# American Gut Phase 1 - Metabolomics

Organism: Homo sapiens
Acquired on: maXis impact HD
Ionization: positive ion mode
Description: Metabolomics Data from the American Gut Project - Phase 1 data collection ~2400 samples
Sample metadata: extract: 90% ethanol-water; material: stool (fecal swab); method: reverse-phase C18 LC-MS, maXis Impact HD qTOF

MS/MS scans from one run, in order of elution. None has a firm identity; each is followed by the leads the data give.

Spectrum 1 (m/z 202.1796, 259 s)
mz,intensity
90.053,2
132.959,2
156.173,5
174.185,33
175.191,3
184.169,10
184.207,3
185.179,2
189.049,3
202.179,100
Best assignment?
C11H24NO2+; most likely C11H23NO2 as [M+H]+. No structure assigned. This scan alone may not settle the call. Estimated probability 0.87.
Peak formulas, by exact mass: 90.053: C3H8NO2+; 156.173: C10H22N+ (loss of CH2O2); 174.185: C10H24NO+ (loss of CO); 184.169: C11H22NO+ (loss of H2O); 202.179: precursor

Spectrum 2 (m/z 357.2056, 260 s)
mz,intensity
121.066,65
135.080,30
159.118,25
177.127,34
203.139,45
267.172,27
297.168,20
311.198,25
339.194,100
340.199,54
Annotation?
C22H29O4+; most likely C22H28O4 as [M+H]+. No structure assigned.

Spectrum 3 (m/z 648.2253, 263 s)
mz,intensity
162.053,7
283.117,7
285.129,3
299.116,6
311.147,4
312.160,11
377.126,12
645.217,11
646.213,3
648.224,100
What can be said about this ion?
Not annotated.

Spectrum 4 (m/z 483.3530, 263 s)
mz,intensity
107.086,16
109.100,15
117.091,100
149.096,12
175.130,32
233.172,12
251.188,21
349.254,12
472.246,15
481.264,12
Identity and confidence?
[M+H]+ of C24H50O9; best candidate, uncertain: PPG (8), CC(O)COC(C)COC(C)COC(C)COC(C)COC(C)COC(C)COC(C)CO. Likely class: Organooxygen compounds. Estimated probability 0.67.
Structure candidates for C24H50O9 [M+H]+, most likely first: PPG (8), CC(O)COC(C)COC(C)COC(C)COC(C)COC(C)COC(C)COC(C)CO, p=67%; CC(O)COC(C)COC(C)COC(C)COCC(C)OCC(C)OCC(C)OCC(C)O, p=3%; other, p=30%
Peak formulas, by exact mass: 109.100: C8H13+; 117.091: C6H13O2+; 149.096: C10H13O+; 233.172: C12H25O4+; 349.254: C18H37O6+

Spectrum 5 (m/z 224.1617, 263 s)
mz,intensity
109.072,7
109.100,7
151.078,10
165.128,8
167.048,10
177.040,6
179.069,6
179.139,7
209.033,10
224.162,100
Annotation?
Composition C11H23NNaO2+; not identified further. This ion alone may not settle the call.

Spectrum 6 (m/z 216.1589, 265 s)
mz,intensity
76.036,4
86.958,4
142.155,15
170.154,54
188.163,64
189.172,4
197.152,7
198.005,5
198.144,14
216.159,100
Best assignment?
C11H22NO3+; most likely C11H21NO3 as [M+H]+. No structure assigned. Likely class: Carboxylic acids and derivatives. This scan alone may not settle the call. Estimated probability 0.89.
Peak formulas, by exact mass: 170.154: C10H20NO+ (loss of CH2O2); 188.163: C10H22NO2+ (loss of CO); 216.159: precursor

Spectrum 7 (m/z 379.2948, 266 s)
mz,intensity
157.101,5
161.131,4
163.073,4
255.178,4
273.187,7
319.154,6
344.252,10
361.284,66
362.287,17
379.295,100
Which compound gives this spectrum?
Best ion formula, uncertain: C22H39N2O3+. This scan alone may not settle the call. Estimated probability 0.81.
Peak formulas, by exact mass: 157.101: C12H13+; 161.131: C12H17+; 163.073: C10H11O2+; 361.284: C22H37N2O2+ (loss of H2O); 379.295: precursor

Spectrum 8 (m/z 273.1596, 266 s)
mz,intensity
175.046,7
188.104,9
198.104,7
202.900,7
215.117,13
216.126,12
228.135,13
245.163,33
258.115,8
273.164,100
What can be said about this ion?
Mass differences fit CO to 245.163.
